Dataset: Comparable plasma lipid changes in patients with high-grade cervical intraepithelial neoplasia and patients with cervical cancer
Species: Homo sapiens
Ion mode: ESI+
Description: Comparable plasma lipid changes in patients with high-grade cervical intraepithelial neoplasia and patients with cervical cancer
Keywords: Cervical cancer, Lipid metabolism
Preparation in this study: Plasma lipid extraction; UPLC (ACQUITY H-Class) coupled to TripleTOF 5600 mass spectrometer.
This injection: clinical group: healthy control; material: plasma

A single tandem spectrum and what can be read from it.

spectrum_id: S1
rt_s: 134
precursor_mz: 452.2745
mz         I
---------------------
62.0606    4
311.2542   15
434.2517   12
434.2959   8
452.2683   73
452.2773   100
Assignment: Probably LPE 16:1, C21H42NO7P, as [M+H]+.
